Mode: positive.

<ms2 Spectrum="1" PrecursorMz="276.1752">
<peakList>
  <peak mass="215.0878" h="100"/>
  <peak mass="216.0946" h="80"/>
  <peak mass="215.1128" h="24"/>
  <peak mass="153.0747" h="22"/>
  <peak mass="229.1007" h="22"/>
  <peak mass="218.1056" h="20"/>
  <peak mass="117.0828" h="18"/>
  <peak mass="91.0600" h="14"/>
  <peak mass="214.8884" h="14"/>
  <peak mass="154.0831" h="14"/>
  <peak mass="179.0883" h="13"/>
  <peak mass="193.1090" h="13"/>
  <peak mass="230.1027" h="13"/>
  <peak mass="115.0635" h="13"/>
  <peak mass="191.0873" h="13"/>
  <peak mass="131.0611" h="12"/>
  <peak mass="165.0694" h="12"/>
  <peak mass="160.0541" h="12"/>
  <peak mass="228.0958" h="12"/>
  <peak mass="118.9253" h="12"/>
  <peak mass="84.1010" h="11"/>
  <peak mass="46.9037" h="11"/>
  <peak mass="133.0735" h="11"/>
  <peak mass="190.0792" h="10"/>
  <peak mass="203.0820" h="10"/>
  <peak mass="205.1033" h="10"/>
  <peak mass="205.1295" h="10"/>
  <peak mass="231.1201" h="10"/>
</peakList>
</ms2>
Composition C20H22N+; not identified further. Some main peaks are unassigned, so the spectrum may be mixed. Retention 5.0 min.

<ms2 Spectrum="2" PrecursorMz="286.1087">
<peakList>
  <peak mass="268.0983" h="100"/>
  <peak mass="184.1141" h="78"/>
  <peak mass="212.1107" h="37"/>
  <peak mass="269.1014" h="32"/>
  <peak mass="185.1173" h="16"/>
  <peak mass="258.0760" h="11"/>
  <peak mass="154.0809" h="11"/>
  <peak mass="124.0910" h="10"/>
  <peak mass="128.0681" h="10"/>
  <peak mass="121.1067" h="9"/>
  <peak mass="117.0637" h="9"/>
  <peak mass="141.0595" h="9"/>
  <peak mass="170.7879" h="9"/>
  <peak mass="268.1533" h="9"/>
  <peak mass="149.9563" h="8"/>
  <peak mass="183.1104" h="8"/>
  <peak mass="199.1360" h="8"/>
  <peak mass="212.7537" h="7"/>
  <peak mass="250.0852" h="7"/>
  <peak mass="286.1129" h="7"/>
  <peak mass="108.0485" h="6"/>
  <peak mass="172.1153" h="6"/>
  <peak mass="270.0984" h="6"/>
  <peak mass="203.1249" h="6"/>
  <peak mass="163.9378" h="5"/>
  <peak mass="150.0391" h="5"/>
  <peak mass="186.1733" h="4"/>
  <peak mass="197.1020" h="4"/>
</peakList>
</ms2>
Best ion formula, uncertain: C16H16NO4+. A better scan would help confirm this. Some main peaks are unassigned, so the spectrum may be mixed. Retention 6.0 min.

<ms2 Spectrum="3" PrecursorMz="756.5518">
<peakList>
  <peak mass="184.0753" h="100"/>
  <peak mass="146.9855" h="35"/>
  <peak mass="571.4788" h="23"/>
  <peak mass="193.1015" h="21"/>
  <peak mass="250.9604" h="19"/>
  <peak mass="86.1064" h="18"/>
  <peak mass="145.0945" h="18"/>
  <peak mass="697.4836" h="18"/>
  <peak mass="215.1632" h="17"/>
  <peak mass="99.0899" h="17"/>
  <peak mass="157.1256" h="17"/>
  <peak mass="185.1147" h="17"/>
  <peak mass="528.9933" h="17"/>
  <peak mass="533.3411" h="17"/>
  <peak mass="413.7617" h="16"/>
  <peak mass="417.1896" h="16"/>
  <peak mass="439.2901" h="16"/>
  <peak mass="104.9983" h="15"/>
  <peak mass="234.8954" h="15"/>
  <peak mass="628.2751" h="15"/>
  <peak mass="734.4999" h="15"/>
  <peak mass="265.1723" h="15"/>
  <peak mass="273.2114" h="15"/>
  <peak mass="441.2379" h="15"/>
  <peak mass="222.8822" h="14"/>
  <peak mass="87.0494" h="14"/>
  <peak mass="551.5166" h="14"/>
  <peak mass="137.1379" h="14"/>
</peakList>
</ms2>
Probably PC 34:3, C42H78NO8P, as [M+H]+. Retention 11.4 min.

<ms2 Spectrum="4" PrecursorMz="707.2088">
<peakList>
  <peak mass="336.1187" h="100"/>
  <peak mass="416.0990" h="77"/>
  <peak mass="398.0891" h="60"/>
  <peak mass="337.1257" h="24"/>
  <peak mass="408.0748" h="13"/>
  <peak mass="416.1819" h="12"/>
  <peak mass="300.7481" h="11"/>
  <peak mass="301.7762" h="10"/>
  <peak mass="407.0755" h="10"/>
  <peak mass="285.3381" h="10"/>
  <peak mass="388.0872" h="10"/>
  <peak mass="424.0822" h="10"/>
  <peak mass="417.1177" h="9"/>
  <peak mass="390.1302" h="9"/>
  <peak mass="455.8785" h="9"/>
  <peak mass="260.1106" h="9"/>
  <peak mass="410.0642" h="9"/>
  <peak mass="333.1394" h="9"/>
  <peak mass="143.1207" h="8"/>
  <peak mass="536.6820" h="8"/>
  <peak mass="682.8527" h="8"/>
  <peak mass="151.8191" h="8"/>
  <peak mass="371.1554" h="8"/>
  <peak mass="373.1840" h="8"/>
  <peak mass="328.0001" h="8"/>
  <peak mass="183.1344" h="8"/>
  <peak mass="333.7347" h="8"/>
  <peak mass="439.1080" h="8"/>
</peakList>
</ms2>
Candidate ion formulas, none certain: C23H39N4O21+, score 0.16. Retention 6.1 min.

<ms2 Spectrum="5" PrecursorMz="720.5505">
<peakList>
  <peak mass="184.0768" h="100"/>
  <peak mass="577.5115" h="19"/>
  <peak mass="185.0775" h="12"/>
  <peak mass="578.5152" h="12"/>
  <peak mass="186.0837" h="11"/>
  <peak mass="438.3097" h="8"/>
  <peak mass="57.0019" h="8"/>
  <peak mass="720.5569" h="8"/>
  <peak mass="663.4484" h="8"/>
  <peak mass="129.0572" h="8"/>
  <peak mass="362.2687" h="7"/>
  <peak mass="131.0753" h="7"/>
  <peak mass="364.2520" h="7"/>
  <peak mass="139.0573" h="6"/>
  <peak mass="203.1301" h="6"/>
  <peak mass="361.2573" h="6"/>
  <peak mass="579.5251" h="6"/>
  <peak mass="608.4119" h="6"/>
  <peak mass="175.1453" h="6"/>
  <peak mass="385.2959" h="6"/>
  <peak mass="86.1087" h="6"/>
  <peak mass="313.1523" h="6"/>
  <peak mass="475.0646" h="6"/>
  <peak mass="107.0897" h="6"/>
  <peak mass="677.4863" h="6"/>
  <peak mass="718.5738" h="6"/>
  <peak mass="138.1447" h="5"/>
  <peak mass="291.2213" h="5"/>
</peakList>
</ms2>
Best ion formula, uncertain: C39H79NO8P+. Retention 9.7 min.

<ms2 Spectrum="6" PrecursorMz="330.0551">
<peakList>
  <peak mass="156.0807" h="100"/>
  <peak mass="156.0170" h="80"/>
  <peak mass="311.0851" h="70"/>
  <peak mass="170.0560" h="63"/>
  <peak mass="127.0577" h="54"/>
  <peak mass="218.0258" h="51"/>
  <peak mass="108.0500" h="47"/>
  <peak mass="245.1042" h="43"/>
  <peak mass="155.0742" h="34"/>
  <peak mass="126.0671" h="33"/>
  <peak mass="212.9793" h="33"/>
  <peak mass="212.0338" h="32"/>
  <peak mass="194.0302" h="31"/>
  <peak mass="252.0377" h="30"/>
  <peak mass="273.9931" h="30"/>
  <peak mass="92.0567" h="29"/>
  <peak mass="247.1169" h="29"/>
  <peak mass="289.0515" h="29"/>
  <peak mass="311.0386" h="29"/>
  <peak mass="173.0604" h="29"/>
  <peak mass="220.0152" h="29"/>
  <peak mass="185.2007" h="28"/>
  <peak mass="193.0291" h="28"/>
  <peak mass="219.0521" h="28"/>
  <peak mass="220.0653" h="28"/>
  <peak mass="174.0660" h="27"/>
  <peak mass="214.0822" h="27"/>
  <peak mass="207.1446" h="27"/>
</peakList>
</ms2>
Mass differences fit C4H8 to 273.9931. Fragments with one fitting formula: 156.0807 C11H10N+. Retention 4.5 min.

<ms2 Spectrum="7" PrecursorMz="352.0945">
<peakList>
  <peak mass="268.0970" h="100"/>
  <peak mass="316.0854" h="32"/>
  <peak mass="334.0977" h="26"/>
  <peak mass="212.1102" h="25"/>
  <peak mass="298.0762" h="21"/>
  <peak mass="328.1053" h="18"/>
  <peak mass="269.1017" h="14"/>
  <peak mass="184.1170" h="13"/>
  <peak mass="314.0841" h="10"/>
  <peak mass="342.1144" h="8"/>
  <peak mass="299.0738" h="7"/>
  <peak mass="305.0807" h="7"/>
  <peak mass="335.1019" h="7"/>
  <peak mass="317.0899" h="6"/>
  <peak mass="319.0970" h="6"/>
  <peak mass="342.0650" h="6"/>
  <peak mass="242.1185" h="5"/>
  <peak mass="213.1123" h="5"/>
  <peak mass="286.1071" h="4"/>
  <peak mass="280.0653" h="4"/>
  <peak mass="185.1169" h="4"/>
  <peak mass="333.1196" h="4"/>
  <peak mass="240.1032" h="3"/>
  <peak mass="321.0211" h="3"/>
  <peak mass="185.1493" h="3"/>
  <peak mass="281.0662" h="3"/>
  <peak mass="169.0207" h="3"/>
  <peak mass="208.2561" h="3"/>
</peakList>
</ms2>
Likely Coumarin 314, CCOC(=O)c1cc2cc3c4c(c2oc1=O)CCCN4CCC3 (C18H19NO4, [M+K]+). Some main peaks are unassigned, so the spectrum may be mixed. Retention 6.0 min.

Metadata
Instrument: maXis
Study design: Metabolomes of organs from germ-free and specific pathogen free female mice were profiled to see how the microbiota shapes the chemistry of many body sites. Tissues were extracted with ethanol-water or methanol-water, with blanks and pooled mixes included.
Run type: pooled QC
Method: extraction ethanol-water (9:1); C18 positive ESI
Dataset: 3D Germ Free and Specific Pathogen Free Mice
Tags: mouse
